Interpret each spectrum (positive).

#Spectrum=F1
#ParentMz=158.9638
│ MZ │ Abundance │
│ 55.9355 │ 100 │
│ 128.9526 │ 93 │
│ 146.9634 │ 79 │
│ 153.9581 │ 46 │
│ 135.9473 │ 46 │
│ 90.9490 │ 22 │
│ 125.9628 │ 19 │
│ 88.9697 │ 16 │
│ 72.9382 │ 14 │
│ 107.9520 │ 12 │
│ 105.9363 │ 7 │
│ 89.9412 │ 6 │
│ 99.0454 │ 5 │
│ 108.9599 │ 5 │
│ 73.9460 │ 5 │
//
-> Reads as inorganic or metal-containing ion. Retention time: 3.9 min.

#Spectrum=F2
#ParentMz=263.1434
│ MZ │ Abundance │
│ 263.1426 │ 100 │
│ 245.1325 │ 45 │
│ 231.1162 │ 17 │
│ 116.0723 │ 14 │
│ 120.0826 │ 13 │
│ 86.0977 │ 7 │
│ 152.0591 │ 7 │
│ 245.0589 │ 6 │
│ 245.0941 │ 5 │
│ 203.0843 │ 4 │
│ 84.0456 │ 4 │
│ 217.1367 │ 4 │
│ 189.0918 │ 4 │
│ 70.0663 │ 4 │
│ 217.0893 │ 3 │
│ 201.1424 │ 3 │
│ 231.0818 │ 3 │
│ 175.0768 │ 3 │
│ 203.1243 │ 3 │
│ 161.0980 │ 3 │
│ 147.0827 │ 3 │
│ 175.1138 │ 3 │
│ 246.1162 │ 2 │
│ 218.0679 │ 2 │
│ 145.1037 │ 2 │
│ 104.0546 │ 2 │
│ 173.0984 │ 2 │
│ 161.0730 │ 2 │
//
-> Mass differences fit H2O to 245.1325, CH4O to 231.1162. Formula: undetermined. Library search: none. Retention time: 4.0 min.

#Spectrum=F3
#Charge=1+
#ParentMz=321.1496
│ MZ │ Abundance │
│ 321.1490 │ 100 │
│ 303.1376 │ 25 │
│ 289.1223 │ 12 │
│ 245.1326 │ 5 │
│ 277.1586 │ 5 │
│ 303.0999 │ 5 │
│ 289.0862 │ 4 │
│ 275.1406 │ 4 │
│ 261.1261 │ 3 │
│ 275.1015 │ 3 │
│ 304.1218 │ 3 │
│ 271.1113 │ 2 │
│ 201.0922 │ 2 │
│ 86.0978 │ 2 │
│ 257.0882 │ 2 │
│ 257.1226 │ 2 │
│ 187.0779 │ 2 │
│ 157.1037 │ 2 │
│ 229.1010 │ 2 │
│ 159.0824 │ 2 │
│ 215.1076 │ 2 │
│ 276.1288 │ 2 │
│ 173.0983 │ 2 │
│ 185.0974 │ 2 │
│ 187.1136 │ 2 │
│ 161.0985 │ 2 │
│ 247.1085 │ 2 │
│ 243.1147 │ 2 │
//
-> Mass differences fit NH3 to 304.1218, CH4O to 289.1223, CO2 to 277.1586. Formula: undetermined. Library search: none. Retention time: 4.0 min.

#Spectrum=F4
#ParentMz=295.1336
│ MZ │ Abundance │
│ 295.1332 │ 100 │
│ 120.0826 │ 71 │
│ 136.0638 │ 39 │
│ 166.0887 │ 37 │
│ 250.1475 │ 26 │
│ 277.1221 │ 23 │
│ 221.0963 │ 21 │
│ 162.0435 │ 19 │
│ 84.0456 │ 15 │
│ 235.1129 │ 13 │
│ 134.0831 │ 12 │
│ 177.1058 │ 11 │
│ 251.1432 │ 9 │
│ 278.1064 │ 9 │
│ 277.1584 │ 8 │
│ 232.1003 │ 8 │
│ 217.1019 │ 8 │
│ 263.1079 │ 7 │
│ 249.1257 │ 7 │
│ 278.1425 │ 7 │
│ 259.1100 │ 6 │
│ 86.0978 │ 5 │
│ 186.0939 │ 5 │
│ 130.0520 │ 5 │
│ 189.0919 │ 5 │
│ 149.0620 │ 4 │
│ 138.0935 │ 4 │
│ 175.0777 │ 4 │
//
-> Mass differences fit NH3 to 278.1064, H2O to 277.1221, CO2 to 251.1432, C2H4O2 to 235.1129. Formula: undetermined. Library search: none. Retention time: 4.0 min.

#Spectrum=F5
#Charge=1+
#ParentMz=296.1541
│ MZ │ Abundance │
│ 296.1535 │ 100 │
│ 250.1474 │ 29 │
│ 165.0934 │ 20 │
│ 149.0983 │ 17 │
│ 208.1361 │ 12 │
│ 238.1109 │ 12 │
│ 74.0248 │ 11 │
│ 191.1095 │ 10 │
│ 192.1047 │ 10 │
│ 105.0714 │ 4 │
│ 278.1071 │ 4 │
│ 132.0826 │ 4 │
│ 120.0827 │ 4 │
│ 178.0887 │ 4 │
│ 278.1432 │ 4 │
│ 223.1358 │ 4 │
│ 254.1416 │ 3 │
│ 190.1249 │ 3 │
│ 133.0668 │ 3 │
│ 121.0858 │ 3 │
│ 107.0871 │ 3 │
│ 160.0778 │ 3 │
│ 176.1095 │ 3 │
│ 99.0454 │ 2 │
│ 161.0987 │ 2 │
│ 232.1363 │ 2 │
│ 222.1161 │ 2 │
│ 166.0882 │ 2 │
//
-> Mass differences fit H2O to 278.1432, CH2O2 to 250.1474. Low-mass fragments fit 121.0858 C5H13O3+. Formula: undetermined. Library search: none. Retention time: 4.0 min.

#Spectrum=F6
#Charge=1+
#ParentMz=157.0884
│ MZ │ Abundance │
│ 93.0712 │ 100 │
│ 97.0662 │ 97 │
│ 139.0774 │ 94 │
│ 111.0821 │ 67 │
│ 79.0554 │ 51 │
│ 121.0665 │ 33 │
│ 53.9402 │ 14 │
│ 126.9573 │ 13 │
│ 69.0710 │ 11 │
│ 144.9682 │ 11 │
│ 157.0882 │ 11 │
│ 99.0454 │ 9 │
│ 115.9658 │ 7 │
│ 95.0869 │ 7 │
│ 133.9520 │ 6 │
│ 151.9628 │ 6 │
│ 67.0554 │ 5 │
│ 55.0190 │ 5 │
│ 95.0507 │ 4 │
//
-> Mass differences fit H2O to 139.0774, CH2O2 to 111.0821, C2H4O2 to 97.0662, CH2O2 + H2O to 93.0712. Formula: undetermined. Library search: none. Retention time: 3.9 min.

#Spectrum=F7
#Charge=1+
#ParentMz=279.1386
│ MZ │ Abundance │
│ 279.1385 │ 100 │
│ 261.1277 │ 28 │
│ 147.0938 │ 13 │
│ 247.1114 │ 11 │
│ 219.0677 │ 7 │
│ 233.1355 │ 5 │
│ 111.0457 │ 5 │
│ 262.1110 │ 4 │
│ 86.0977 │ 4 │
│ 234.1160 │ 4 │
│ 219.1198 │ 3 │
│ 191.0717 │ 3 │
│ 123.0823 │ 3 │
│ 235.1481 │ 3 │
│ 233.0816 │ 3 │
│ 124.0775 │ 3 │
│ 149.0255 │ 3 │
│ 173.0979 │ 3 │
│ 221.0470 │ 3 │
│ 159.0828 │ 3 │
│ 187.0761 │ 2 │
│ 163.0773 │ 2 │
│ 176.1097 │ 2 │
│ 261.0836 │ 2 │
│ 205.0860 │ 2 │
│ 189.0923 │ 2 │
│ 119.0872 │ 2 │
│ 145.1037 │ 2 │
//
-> Mass differences fit NH3 to 262.1110, H2O to 261.1277, CH4O to 247.1114, CH3NO to 234.1160. Formula: undetermined. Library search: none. Retention time: 4.0 min.

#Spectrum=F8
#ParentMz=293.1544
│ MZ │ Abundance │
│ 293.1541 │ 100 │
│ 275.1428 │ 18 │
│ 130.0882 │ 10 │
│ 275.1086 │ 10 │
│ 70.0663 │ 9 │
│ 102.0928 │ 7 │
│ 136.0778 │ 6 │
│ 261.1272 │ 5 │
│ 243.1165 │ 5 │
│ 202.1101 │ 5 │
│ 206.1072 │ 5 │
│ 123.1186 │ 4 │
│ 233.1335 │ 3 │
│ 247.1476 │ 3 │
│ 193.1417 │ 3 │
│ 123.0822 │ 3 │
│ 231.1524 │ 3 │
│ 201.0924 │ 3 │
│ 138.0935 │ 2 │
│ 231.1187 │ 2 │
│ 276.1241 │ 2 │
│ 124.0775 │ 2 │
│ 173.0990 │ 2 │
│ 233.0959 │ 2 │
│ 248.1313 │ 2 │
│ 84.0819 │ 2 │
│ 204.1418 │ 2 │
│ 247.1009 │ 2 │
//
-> Mass differences fit H2O to 275.1428, CH4O to 261.1272, C2H4O2 to 233.1335. Formula: undetermined. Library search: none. Retention time: 4.0 min.

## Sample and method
Source given for the study: environmental samples
Extract: PPL solid-phase extraction
Method: laboratory 16
Material: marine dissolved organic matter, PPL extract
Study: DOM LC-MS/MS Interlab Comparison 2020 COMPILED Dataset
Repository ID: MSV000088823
